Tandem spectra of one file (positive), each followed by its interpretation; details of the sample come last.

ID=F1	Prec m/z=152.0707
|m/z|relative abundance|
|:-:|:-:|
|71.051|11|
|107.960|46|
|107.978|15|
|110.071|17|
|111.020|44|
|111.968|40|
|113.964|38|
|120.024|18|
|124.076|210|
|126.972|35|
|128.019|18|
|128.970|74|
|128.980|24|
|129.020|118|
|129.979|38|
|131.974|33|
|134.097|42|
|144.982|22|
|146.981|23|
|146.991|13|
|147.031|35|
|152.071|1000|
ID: Best ion formula, uncertain: C8H10NO2+. Retention 14.2 min.

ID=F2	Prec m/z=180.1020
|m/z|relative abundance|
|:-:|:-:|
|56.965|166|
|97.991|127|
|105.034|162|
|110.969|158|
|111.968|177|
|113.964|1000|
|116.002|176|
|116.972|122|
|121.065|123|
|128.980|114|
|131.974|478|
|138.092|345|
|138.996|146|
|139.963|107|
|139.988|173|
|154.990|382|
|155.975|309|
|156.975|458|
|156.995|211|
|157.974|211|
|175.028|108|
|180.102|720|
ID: Ion C10H14NO2+, likely [M+H]+ of C10H13NO2; structure open. Much of the strong signal is not assigned to this ion. Retention 14.2 min.

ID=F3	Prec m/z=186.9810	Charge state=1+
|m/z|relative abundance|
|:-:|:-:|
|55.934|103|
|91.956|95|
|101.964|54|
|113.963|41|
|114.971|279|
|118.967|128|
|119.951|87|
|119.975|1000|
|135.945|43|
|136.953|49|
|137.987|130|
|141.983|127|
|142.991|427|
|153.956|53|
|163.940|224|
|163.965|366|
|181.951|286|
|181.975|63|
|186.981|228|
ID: Reads as inorganic or metal-containing ion. Retention 14.2 min.

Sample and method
Acquired on: Orbitrap Exploris 480
Sample: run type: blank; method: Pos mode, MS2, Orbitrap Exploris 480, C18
Title: DOM Interlab Ring Trial LCMS - Lab 26
